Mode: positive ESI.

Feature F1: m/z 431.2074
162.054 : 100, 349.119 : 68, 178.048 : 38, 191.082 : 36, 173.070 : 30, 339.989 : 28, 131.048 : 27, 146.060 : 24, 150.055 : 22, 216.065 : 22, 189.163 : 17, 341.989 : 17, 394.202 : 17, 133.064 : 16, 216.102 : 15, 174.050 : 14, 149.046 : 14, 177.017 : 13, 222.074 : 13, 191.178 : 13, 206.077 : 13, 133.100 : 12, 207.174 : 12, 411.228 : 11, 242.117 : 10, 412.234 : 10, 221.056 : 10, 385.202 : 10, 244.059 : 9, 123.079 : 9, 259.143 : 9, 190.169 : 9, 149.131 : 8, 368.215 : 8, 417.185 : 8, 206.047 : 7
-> Fragments with one fitting formula: 133.100 C10H13+. Tentative formulas, best first: C25H27N4O3+ (score 0.37, explains 83%). It comes off at 261 s.

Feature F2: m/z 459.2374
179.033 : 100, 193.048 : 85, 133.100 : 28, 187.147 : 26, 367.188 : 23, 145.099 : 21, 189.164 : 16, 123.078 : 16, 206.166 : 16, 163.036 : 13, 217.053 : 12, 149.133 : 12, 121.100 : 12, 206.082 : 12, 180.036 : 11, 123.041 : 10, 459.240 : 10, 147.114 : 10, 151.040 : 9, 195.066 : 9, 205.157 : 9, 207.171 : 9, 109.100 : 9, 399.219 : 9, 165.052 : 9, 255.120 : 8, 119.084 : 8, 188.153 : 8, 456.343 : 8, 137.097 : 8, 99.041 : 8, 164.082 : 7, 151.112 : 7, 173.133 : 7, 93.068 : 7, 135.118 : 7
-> Ion C26H35O7+, likely [M+H]+ of C26H34O7; structure open. It comes off at 268 s.
Peaks: 109.100 C8H13+ | 121.100 C9H13+ | 133.100 C10H13+ | 137.097 C9H13O+ | 145.099 C11H13+ | 149.133 C11H17+ | 151.112 C10H15O+ | 179.033 C9H7O4+ | 187.147 C14H19+ | 189.164 C14H21+ | 193.048 C10H9O4+ | 195.066 C10H11O4+ | 205.157 C14H21O+ | 206.166 C14H22O+• | 367.188 C23H27O4+ loss of C3H8O3 | 459.240 precursor

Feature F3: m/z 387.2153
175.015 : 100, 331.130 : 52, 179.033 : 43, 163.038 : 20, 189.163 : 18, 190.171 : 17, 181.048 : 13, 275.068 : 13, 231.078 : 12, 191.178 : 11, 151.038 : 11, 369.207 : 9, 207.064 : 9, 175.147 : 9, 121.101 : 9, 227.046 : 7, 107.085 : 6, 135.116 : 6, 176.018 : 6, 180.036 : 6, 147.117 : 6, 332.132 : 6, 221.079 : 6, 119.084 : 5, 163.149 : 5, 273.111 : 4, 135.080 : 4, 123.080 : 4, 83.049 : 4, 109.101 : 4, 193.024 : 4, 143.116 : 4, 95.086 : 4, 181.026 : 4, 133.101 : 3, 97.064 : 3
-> Ion C23H31O5+, likely [M+H]+ of C23H30O5; structure open. Much of the strong signal is not assigned to this ion. It comes off at 269 s.

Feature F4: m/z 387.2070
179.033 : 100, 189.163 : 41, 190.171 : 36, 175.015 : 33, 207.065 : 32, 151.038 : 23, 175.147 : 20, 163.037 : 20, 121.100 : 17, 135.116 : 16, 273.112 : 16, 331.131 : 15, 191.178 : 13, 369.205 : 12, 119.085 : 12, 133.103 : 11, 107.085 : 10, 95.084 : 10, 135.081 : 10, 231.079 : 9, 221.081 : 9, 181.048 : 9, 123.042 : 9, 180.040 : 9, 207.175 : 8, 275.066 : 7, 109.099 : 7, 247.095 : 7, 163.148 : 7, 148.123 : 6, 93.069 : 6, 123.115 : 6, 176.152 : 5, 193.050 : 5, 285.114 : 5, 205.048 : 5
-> Fragments with one fitting formula: 163.148 C12H19+, 135.081 C9H11O+, 119.085 C9H11+, 107.085 C8H11+, 93.069 C7H9+. It comes off at 270 s.

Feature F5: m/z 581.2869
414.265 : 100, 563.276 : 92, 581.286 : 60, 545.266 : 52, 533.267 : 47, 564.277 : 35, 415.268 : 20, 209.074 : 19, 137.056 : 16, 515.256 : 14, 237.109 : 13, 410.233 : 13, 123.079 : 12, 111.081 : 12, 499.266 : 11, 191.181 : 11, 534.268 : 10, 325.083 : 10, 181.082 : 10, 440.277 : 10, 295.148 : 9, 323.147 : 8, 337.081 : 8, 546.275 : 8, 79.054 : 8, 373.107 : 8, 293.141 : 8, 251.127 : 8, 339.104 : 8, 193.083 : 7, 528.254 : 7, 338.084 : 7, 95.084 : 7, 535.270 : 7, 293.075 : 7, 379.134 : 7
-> Mass differences fit H2O to 563.276, 2 H2O to 545.266. Fragments with one fitting formula: 79.054 C6H7+. It comes off at 274 s.

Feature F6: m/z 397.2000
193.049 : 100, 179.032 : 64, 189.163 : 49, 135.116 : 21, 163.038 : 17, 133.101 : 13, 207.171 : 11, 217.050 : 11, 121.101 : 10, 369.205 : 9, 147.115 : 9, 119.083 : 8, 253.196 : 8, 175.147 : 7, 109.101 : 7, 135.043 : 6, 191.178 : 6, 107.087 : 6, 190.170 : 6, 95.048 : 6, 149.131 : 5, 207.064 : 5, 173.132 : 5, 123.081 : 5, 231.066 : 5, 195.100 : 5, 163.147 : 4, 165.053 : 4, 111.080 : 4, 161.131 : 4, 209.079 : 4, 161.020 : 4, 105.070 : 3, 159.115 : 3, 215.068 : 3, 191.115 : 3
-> Ion formula probably C24H29O5+. A better scan would help confirm this. It comes off at 280 s.
Peaks: 109.101 C8H13+ | 111.080 C7H11O+ | 121.101 C9H13+ | 133.101 C10H13+ | 135.043 C8H7O2+ | 135.116 C10H15+ | 149.131 C11H17+ | 161.131 C12H17+ | 163.038 C9H7O3+ | 163.147 C12H19+ | 165.053 C9H9O3+ | 173.132 C13H17+ | 175.147 C13H19+ | 179.032 C9H7O4+ | 189.163 C14H21+ | 191.178 C14H23+ | 193.049 C10H9O4+ | 195.100 C11H15O3+ | 207.064 C11H11O4+ | 209.079 C11H13O4+ | 217.050 C12H9O4+ | 231.066 C13H11O4+ | 253.196 C19H25+ | 369.205 C23H29O4+ loss of CO

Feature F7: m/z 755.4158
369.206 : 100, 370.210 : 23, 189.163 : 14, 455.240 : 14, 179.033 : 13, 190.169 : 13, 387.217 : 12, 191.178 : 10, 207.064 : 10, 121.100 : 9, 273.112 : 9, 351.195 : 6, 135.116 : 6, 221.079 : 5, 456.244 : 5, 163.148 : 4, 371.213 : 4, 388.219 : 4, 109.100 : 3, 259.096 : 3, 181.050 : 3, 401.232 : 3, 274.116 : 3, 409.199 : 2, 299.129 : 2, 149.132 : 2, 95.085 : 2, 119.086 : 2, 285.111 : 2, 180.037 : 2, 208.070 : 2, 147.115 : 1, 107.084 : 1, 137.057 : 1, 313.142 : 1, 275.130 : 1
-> Ion formula probably C46H59O9+. This ion alone may not settle the call. It comes off at 281 s.
Peaks: 121.100 C9H13+ | 135.116 C10H15+ | 179.033 C9H7O4+ | 189.163 C14H21+ | 191.178 C14H23+ | 207.064 C11H11O4+ | 221.079 C12H13O4+ | 273.112 C16H17O4+ | 351.195 C23H27O3+ | 369.206 C23H29O4+ | 387.217 C23H31O5+ | 455.240 C27H35O6+

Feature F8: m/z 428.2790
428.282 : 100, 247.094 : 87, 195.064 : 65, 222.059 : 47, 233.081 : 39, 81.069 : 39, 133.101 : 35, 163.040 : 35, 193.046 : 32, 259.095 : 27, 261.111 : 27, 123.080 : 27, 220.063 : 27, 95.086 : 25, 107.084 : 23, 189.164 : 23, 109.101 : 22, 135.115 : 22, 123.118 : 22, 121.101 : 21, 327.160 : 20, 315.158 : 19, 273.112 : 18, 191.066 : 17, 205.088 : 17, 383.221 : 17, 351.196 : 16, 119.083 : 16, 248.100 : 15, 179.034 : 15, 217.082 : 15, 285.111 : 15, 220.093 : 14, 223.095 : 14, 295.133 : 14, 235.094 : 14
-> Ion formula probably C26H38NO4+. It comes off at 284 s.
Peaks: 81.069 C6H9+ | 95.086 C7H11+ | 107.084 C8H11+ | 109.101 C8H13+ | 121.101 C9H13+ | 133.101 C10H13+ | 179.034 C9H7O4+ | 189.164 C14H21+ | 195.064 C10H11O4+ | 205.088 C15H11N+• | 223.095 C12H15O4+ | 233.081 C13H13O4+ | 235.094 C13H15O4+ | 247.094 C14H15O4+ | 259.095 C15H15O4+ | 261.111 C15H17O4+ | 273.112 C16H17O4+ | 285.111 C17H17O4+ | 315.158 C19H23O4+ | 327.160 C20H23O4+ | 351.196 C23H27O3+ loss of C3H11NO | 383.221 C24H31O4+ loss of C2H7N | 428.282 precursor

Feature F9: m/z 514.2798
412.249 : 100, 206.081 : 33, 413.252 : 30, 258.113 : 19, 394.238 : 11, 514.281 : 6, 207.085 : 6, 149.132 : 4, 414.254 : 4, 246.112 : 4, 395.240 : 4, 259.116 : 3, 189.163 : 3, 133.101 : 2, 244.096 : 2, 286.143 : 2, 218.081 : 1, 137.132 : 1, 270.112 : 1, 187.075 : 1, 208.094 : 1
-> Tentative formulas, best first: C29H40NO7+ (score 0.36, explains 96%). It comes off at 287 s.

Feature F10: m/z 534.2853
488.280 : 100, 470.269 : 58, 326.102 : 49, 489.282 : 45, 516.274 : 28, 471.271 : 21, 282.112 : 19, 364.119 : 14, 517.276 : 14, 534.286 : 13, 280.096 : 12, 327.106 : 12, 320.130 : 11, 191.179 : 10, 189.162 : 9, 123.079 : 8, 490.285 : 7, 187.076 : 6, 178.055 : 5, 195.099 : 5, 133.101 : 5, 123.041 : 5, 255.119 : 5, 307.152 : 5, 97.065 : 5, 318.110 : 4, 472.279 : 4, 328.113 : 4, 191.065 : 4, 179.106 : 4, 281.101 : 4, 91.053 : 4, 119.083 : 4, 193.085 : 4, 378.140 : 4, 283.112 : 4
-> [M+H]+ of C32H39NO6; best candidate, uncertain: CC1CCC2C(C)(C)C(O)CCC2(C)C12Cc1c(O)cc3c(c1O2)CN(C(Cc1ccccc1)C(=O)O)C3=O. It comes off at 291 s.
Structure candidates for C32H39NO6 [M+H]+, most likely first: CC1CCC2C(C)(C)C(O)CCC2(C)C12Cc1c(O)cc3c(c1O2)CN(C(Cc1ccccc1)C(=O)O)C3=O, p=0.66 | SMTP-4, CC(C)=CCCC(C)=CCCC1(C)Oc2c(c(O)cc3c2CN(C(Cc2ccccc2)C(=O)O)C3=O)CC1O, p=0.15 | none of these, p=0.19
Peaks: 97.065 C6H9O+ | 133.101 C10H13+ | 179.106 C11H15O2+ | 189.162 C14H21+ | 191.179 C14H23+ | 280.096 C17H14NO3+ | 282.112 C17H16NO3+ | 307.152 C17H23O5+ | 318.110 C20H16NO3+ | 326.102 C18H16NO5+ | 364.119 C21H18NO5+ | 470.269 C31H36NO3+ loss of CH2O2 + H2O | 488.280 C31H38NO4+ loss of CH2O2 | 516.274 C32H38NO5+ loss of H2O | 534.286 precursor

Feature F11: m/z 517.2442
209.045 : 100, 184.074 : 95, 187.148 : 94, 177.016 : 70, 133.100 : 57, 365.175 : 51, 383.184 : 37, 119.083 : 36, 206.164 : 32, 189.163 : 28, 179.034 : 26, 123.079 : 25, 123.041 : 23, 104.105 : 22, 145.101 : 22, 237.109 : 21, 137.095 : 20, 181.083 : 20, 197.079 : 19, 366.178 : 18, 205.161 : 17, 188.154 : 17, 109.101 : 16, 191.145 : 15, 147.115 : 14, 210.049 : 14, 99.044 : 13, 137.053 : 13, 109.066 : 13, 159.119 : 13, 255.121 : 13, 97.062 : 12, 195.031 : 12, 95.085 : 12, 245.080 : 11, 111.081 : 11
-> Fragments with one fitting formula: 145.101 C11H13+, 111.081 C7H11O+, 109.101 C8H13+, 104.105 C5H14NO+, 99.044 C5H7O2+, 95.085 C7H11+. It comes off at 292 s.

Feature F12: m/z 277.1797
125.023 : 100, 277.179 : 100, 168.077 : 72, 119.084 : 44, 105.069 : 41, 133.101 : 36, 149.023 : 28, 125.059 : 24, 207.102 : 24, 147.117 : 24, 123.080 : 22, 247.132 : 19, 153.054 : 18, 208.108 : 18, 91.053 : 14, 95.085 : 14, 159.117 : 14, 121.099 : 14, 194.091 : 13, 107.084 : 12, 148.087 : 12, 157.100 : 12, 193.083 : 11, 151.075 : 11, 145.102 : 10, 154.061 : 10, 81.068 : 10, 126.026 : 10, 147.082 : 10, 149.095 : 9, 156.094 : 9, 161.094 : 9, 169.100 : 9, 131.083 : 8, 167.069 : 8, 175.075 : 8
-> Ion C17H25O3+, likely [M+H]+ of C17H24O3; structure open. Class: Pyrans. It comes off at 294 s.
Structure candidates for C17H24O3 [M+H]+, most likely first: Acrepyrone A, CC=C(C)CC(C)=CC(C)c1cc(=O)c(C)c(OC)o1, p=0.11 | CCC(C)C=C(C)C=C(C)c1oc(=O)cc(OC)c1C (in silico), p=0.03 | none of these, p=0.86
Peaks: 91.053 C7H7+ | 95.085 C7H11+ | 105.069 C8H9+ | 107.084 C8H11+ | 119.084 C9H11+ | 125.023 C6H5O3+ | 125.059 C7H9O2+ | 133.101 C10H13+ | 147.117 C11H15+ | 148.087 C10H12O+• | 149.023 C8H5O3+ | 149.095 C10H13O+ | 151.075 C9H11O2+ | 153.054 C8H9O3+ | 154.061 C8H10O3+• | 157.100 C12H13+ | 159.117 C12H15+ | 167.069 C9H11O3+ | 168.077 C9H12O3+• | 175.075 C11H11O2+ | 207.102 C12H15O3+ loss of C5H10 | 208.108 C12H16O3+• | 247.132 C15H19O3+ loss of C2H6 | 277.179 precursor

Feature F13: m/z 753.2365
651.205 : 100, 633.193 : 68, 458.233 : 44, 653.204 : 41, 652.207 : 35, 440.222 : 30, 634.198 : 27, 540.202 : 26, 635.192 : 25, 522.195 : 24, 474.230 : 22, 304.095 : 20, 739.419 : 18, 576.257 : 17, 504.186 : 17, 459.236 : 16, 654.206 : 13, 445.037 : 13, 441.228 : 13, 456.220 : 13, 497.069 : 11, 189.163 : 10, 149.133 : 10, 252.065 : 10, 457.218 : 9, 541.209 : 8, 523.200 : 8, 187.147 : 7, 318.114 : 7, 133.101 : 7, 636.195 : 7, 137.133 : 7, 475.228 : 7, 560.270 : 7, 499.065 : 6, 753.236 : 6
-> Fragments with one fitting formula: 149.133 C11H17+, 137.133 C10H17+, 133.101 C10H13+. It comes off at 295 s.

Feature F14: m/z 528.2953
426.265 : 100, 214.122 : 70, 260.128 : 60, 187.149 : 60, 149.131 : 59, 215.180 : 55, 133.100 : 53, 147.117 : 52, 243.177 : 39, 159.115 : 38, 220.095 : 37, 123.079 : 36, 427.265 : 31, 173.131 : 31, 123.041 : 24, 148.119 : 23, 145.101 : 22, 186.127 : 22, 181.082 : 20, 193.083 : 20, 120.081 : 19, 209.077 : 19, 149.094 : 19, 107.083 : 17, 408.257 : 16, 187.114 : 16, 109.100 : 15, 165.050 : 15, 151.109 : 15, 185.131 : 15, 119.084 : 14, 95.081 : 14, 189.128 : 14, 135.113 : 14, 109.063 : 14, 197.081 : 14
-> Fragments with one fitting formula: 147.117 C11H15+, 145.101 C11H13+, 120.081 C8H10N+. It comes off at 299 s.

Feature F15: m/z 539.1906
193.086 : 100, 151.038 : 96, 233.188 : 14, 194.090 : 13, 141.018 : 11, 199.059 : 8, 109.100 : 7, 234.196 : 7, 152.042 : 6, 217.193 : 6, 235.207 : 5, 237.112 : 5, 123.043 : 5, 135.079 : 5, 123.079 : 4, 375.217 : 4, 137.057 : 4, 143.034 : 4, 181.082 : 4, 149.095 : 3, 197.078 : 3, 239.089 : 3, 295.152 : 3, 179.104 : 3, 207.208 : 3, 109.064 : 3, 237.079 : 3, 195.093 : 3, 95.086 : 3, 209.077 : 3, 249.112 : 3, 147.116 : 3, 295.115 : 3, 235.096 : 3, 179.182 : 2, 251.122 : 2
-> Ion formula probably C29H31O10+. It comes off at 302 s.
Structure candidates for C29H30O10 [M+H]+, most likely first: Colletotric B, COC(=O)c1c(O)cc(OC(=O)c2c(C)c(OC)c(C)c(OC(=O)c3c(C)cc(O)cc3O)c2C)c(C)c1C, p=0.08 | Thielavin M, COc1c(C)c(OC(=O)c2c(C)cc(O)cc2O)c(C)c(C)c1C(=O)Oc1c(C)c(C)c(C(=O)O)c(O)c1C, p=0.07 | none of these, p=0.85
Peaks: 109.100 C8H13+ | 141.018 C6H5O4+ | 151.038 C8H7O3+ | 193.086 C11H13O3+ | 199.059 C9H11O5+ | 237.112 C13H17O4+

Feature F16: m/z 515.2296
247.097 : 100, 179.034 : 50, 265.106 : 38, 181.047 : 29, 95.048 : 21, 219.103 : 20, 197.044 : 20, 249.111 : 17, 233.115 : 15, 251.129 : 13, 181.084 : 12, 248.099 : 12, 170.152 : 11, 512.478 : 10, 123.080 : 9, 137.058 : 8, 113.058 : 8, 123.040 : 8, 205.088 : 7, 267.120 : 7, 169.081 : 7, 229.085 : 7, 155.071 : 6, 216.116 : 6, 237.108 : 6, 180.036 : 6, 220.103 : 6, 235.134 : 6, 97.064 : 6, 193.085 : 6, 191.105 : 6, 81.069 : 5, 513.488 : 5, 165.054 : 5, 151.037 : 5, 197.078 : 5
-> Ion formula probably C28H35O9+. It comes off at 303 s.
Structure candidates for C28H34O9 [M+H]+, most likely first: CC=CC=CC(O)=C1C(=O)C(C)=C(O)C2(C)OC3(O)C(C)(O)C(=O)C(C(=O)CCC=CC)=C(O)C3(C)C12, p=0.23 | none of these, p=0.77
Peaks: 81.069 C6H9+ | 95.048 C6H7O+ | 97.064 C6H9O+ | 155.071 C8H11O3+ | 165.054 C9H9O3+ | 179.034 C9H7O4+ | 191.105 C12H15O2+ | 193.085 C11H13O3+ | 197.044 C9H9O5+ | 219.103 C13H15O3+ | 229.085 C14H13O3+ | 233.115 C14H17O3+ | 247.097 C14H15O4+ | 249.111 C14H17O4+ | 251.129 C14H19O4+ | 265.106 C14H17O5+

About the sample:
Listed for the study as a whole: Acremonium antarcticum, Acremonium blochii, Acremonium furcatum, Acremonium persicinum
Instrument: impact HD
Preparation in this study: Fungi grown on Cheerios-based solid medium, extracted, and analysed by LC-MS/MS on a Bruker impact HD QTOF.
Run details: medium: Cheerios-based medium; material: fungal culture extract
Study: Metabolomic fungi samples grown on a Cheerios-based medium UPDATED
